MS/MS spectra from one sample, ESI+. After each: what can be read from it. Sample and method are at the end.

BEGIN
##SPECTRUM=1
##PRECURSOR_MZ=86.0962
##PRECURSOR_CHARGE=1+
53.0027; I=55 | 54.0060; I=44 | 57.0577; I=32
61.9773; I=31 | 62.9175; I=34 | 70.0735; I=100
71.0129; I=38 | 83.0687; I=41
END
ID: Best ion formula, uncertain: C5H12N+. This scan alone may not settle the call. Much of the strong signal is not assigned to this ion. Elutes at 8.6 min. Collision energy 53.

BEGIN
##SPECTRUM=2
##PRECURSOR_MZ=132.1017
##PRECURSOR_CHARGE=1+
69.0702; I=6 = C5H9+ (loss of CH5NO2) | 86.0967; I=100 = C5H12N+ (loss of CH2O2) | 91.9498; I=10
132.1024; I=5 = C6H14NO2+ precursor
END
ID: Likely formula C6H13NO2 ([M+H]+, ion C6H14NO2+). Class: Carboxylic acids and derivatives. Estimated probability 0.81. Elutes at 8.3 min. Collision energy 53.
Possible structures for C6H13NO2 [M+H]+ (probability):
  Leucine, CC(C)CC(N)C(=O)O (34%)
  Isoleucine, CCC(C)C(N)C(=O)O (8%)
  Norleucine, CCCCC(N)C(=O)O (4%)
  none of these (54%)

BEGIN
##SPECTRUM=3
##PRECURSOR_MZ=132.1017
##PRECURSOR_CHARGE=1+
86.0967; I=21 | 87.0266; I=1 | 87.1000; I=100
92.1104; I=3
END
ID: Composition C6H14NO2+; not identified further. Much of the strong signal is not assigned to this ion. Elutes at 8.6 min. Collision energy 53.

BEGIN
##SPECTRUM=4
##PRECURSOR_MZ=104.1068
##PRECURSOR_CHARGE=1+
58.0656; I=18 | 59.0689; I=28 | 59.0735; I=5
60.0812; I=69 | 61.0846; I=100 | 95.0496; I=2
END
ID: Choline, C[N+](C)(C)CCO; C5H14NO, [M]+. No standard was run. Much of the strong signal is not assigned to this ion. Elutes at 8.4 min. Collision energy 53.

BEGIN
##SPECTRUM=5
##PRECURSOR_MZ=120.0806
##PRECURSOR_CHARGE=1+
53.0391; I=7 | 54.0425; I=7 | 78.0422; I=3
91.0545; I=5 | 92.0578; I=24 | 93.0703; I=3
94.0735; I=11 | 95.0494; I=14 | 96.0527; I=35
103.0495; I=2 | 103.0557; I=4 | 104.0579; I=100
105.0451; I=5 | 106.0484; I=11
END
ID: Composition C8H10N+; not identified further. Possibly formed in the source. Much of the strong signal is not assigned to this ion. Elutes at 8.4 min. Collision energy 53.

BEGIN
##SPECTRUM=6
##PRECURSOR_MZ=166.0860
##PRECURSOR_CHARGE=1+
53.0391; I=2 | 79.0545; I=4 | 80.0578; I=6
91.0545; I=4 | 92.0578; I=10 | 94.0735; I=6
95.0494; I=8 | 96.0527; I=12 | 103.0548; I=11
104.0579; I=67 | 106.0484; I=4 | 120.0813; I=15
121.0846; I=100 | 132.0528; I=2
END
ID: Composition C9H12NO2+; not identified further. Much of the strong signal is not assigned to this ion. Elutes at 8.4 min. Collision energy 53.

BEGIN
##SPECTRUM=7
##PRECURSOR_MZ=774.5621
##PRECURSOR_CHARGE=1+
56.0500; I=12 = C3H6N+ | 58.0656; I=5 = C3H8N+ | 60.0812; I=22 = C3H10N+
71.0733; I=61 | 72.0766; I=6 | 86.0967; I=82 = C5H12N+
87.1000; I=11 | 98.9845; I=100 = H4O4P+ | 104.1073; I=7 = C5H14NO+
125.0003; I=53 = C2H6O4P+ | 126.0035; I=3 | 184.0739; I=33 = C5H15NO4P+
185.0775; I=4 | 757.5590; I=28
END
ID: Tentatively the lipid PC 34:2;O (C42H80NO9P, [M+H]+). Estimated probability 0.57. Elutes at 8.5 min. Collision energy 53.

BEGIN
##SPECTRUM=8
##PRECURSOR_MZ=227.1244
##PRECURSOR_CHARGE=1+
66.9363; I=2 | 86.0717; I=8 = C3H8N3+ | 90.0398; I=3
114.0666; I=100 = C4H8N3O+
END
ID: Composition C8H15N6O2+; not identified further. This scan alone may not settle the call. Estimated probability 0.97. Elutes at 8.6 min. Collision energy 53.

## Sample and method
Sample origin: Rattus norvegicus
Mass spectrometer: Thermo Q Exactive Orbitrap
Time: 3 weeks treatment
Dose: 15 mg/kg/day
Health: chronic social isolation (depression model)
Treatment: fluoxetine
Material: serum
Sample metadata: group: Chronic social isolation
Title: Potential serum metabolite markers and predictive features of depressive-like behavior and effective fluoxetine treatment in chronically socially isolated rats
